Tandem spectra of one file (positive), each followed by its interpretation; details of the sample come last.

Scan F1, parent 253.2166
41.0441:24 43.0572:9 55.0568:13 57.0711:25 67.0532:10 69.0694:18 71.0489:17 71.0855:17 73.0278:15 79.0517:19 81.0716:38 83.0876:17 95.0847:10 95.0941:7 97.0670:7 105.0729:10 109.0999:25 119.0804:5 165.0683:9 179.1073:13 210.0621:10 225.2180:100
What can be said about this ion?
The ion is C16H29O2+. This scan alone may not settle the call. Elutes at 474 s.

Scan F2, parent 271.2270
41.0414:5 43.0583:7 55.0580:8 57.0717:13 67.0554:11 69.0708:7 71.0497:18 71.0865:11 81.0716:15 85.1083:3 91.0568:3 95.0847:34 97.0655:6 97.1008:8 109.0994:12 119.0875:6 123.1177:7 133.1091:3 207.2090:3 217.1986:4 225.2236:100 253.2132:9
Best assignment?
Ion formula probably C16H31O3+. Another ion of the same compound would help confirm this. Elutes at 474 s.

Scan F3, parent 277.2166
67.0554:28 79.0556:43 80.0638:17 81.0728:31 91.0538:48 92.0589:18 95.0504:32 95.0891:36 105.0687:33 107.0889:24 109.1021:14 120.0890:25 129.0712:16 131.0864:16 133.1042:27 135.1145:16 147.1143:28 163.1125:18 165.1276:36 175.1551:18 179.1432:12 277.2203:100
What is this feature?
By mass alone: 163.1125 C11H15O+, 131.0864 C10H11+, 109.1021 C8H13+, 91.0538 C7H7+, 67.0554 C5H7+. Formula: undetermined. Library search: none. Elutes at 474 s.

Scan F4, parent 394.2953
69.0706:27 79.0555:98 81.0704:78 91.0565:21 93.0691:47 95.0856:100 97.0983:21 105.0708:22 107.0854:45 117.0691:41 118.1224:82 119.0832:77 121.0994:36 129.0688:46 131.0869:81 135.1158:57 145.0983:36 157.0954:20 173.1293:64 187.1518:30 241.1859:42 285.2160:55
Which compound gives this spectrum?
The ion is C23H40NO4+. Elutes at 475 s.

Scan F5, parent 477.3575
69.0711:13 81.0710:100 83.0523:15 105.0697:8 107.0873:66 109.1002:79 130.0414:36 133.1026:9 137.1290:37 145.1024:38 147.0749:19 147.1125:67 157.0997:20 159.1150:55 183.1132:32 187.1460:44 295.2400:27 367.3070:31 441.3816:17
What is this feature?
Ion formula probably C29H49O5+. Elutes at 475 s.

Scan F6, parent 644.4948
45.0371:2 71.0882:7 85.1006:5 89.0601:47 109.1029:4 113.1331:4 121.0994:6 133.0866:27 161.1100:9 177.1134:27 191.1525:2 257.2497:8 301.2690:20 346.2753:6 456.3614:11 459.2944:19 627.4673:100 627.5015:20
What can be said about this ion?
[M+NH4]+ of C32H66O11; a weak lead is CCCCCCCCCCCCOCCOCCOCCOCCOCCOCCOCCOCCOCCOCCO or something close to it. Confidence 0.66. Elutes at 475 s.
Ranked candidates for C32H66O11 [M+NH4]+: CCCCCCCCCCCCOCCOCCOCCOCCOCCOCCOCCOCCOCCOCCO: 0.66 | not listed: 0.34
Peak formulas, by exact mass: 627.4673 C32H67O11+ | 346.2753 C22H36NO2+ | 177.1134 C8H17O4+ | 133.0866 C6H13O3+ | 89.0601 C4H9O2+ | 85.1006 C6H13+

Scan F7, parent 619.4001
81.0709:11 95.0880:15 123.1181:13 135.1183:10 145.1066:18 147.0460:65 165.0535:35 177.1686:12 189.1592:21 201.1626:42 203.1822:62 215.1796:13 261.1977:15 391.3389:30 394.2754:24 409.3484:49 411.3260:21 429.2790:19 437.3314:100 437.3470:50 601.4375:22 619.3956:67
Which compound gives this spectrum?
C39H55O6+; most likely C39H54O6 as [M+H]+. No structure assigned. Elutes at 476 s.

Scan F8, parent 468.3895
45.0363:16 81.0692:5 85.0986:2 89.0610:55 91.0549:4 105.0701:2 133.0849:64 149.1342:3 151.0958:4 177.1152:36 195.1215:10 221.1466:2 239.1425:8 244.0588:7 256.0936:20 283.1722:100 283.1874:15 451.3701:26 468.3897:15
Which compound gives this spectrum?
Ion formula probably C24H54NO7+. Elutes at 476 s.

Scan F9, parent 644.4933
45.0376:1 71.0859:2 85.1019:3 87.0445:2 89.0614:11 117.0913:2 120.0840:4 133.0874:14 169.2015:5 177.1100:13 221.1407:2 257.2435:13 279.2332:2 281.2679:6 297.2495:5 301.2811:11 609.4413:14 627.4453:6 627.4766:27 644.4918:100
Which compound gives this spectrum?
Ion formula probably C32H70NO11+. Elutes at 476 s.

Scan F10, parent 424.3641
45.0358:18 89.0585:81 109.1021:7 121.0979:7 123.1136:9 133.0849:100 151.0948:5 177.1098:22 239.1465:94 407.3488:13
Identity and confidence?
[M+NH4]+ of C22H46O6; a weak lead is Laureth-5, CCCCCCCCCCCCOCCOCCOCCOCCOCCO or something close to it. Class: Organooxygen compounds. This scan alone may not settle the call. Confidence 0.65. Elutes at 477 s.
Ranked candidates for C22H46O6 [M+NH4]+: Laureth-5, CCCCCCCCCCCCOCCOCCOCCOCCOCCO: 0.65 | CCCCCCCCCCC(C)OCCOCCOCCOCCOCCO: 0.05 | not listed: 0.30
Peak formulas, by exact mass: 109.1021 C8H13+

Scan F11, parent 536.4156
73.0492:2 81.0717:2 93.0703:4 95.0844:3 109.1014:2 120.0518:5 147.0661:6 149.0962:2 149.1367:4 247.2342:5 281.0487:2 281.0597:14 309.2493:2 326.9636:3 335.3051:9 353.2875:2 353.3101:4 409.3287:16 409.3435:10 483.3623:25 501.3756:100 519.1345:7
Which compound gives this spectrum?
C28H58NO8+; most likely C28H54O8 as [M+NH4]+. No structure assigned. Class: Glycerolipids. This scan alone may not settle the call. Confidence 0.91. Elutes at 477 s.
Ranked candidates for C28H54O8 [M+NH4]+: O=C(CCCCCCCCCCCCCCCCCCCCC(=O)OCC(O)CO)OCC(O)CO (in silico): 0.13 | O=C(CCCCCCCCCCCCCCCCCCCCC(=O)OC(CO)CO)OC(CO)CO (in silico): 0.04 | CC(C)CCCCCCCCCCCCCCCC(CC(=O)OCC(O)CO)C(=O)OCC(O)CO: 0.04 | not listed: 0.79
Peak formulas, by exact mass: 501.3756 C28H53O7+ | 409.3287 C25H45O4+ | 147.0661 C6H11O4+

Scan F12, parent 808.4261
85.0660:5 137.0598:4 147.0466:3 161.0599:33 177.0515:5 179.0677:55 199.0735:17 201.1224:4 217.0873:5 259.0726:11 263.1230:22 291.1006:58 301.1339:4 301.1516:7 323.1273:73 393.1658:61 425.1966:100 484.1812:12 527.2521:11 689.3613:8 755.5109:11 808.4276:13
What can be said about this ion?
C45H62NO12+; most likely C45H58O12 as [M+NH4]+. No structure assigned. Confidence 0.80. Elutes at 477 s.
Ranked candidates for C45H58O12 [M+NH4]+: COc1cc(C(Oc2ccc(C=CCOC(=O)CC(C)C)cc2OC)C(COC(=O)CC(C)C)Oc2ccc(C=CCOC(=O)CC(C)C)cc2OC)ccc1O (in silico): 0.19 | not listed: 0.81
Peak formulas, by exact mass: 808.4276 C45H62NO12+ precursor | 484.1812 C22H30NO11+ | 425.1966 C25H29O6+ | 393.1658 C31H21+ | 323.1273 C20H19O4+ | 291.1006 C19H15O3+ | 217.0873 C13H13O3+ | 161.0599 C10H9O2+ | 137.0598 C8H9O2+ | 85.0660 C5H9O+

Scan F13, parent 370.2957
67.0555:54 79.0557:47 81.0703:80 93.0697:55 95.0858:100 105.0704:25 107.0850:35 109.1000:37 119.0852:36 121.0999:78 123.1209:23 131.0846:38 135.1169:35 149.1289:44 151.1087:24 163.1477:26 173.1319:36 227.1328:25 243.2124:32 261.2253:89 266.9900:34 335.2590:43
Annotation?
Probably MG 18:3, C21H36O4, as [M+NH4]+. Confidence 0.86. Elutes at 479 s.
Peak formulas, by exact mass: 335.2590 C21H35O3+ | 243.2124 C18H27+ | 173.1319 C13H17+ | 163.1477 C12H19+ | 135.1169 C10H15+ | 131.0846 C10H11+ | 119.0852 C9H11+ | 109.1000 C8H13+ | 107.0850 C8H11+ | 105.0704 C8H9+ | 95.0858 C7H11+ | 93.0697 C7H9+ | 81.0703 C6H9+ | 67.0555 C5H7+

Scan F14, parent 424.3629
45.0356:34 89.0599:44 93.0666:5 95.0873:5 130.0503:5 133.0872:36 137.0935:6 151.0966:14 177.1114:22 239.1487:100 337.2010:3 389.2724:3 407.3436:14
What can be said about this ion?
[M+NH4]+ of C22H46O6; a weak lead is Laureth-5, CCCCCCCCCCCCOCCOCCOCCOCCOCCO or something close to it. Class: Organooxygen compounds. Confidence 0.66. Elutes at 479 s.
Ranked candidates for C22H46O6 [M+NH4]+: Laureth-5, CCCCCCCCCCCCOCCOCCOCCOCCOCCO: 0.66 | CCCCCCCCCCC(C)OCCOCCOCCOCCOCCO: 0.06 | not listed: 0.28
Peak formulas, by exact mass: 239.1487 C10H23O6+ | 151.0966 C6H15O4+

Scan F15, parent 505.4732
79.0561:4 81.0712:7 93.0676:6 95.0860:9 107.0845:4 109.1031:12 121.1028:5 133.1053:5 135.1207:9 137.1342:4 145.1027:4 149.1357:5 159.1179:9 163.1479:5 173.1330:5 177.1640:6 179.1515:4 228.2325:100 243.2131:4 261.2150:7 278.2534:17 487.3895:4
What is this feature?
By mass alone: 159.1179 C12H15+, 95.0860 C7H11+. Formula candidates: C32H61N2O2+ (43% of fragment height). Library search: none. Elutes at 479 s.

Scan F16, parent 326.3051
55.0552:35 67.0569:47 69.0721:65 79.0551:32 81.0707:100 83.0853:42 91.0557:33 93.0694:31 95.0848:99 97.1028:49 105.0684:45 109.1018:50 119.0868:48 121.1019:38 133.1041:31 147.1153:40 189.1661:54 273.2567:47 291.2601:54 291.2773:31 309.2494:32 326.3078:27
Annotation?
The ion is C20H40NO2+. This scan alone may not settle the call. Elutes at 480 s.

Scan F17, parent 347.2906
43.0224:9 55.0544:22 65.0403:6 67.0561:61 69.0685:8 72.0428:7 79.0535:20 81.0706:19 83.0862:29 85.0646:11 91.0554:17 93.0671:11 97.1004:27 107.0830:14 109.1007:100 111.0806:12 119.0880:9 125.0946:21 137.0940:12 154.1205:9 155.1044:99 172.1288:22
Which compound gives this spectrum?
Ion formula probably C18H39N2O4+. Another ion of the same compound would help confirm this. Confidence 0.64. Elutes at 482 s.
Peak formulas, by exact mass: 111.0806 C7H11O+ | 109.1007 C8H13+ | 97.1004 C7H13+ | 91.0554 C7H7+ | 85.0646 C5H9O+ | 83.0862 C6H11+ | 81.0706 C6H9+ | 79.0535 C6H7+ | 55.0544 C4H7+

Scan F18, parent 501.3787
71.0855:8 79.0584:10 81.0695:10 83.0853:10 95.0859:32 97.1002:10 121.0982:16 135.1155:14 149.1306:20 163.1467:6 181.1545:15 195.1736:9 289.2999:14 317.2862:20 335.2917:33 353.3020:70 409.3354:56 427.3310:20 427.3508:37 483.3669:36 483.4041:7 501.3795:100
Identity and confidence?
Mass differences fit H2O to 483.3669. By mass alone: 97.1002 C7H13+, 95.0859 C7H11+, 83.0853 C6H11+, 81.0695 C6H9+, 71.0855 C5H11+. Formula: undetermined. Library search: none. Elutes at 482 s.

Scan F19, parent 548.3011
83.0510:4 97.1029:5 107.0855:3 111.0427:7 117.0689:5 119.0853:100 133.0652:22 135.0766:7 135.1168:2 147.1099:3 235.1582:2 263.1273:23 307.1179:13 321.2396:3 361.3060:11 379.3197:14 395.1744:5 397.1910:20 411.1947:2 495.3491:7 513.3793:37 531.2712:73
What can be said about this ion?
C33H42NO6+; most likely C33H38O6 as [M+NH4]+. No structure assigned. This scan alone may not settle the call. Confidence 0.83. Elutes at 482 s.
Peak formulas, by exact mass: 531.2712 C33H39O6+ | 397.1910 C23H27NO5+• | 307.1179 C16H19O6+ | 263.1273 C15H19O4+ | 133.0652 C9H9O+ | 119.0853 C9H11+ | 117.0689 C9H9+

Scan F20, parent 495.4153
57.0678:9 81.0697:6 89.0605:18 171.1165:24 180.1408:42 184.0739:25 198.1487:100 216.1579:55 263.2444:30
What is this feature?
Ion formula probably C29H55N2O4+. Confidence 0.51. Elutes at 482 s.
Ranked candidates for C29H51NO4 [M+NH4]+: CCCCCC=CCC=CCCCCCCCC(=O)OCC(C)COC(=O)C1(C)CCN(C)C1: 0.14 | CCCCCC=CCC=CCCCCCCCC(=O)OCC(C)COC(=O)C1CCN(C)CC1: 0.03 | not listed: 0.83
Peak formulas, by exact mass: 216.1579 C11H22NO3+ | 198.1487 C11H20NO2+ | 184.0739 C9H12O4+• | 171.1165 C13H15+ | 81.0697 C6H9+

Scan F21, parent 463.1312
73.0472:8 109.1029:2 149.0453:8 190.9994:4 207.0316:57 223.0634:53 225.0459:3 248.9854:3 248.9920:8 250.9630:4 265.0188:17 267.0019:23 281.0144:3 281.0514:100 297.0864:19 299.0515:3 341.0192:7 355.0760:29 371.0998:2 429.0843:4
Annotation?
Likely siloxane background ion. Confidence 0.95. Elutes at 484 s.

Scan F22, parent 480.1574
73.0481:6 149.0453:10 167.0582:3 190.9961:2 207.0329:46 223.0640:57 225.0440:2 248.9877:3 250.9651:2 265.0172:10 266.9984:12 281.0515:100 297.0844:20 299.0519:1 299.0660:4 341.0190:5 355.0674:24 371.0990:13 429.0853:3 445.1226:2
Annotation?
Formula: undetermined. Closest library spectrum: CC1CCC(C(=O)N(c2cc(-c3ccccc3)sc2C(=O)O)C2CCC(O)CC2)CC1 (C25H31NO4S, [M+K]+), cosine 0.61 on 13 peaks; too weak to name it. Elutes at 484 s.

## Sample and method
Source given for the study: unidentified soil organisms
Mass spectrometer: TripleTOF 5600
Material: soil
Method: positive mode, TripleTOF 5600
Study: Nitrogen deposition soil samples
Repository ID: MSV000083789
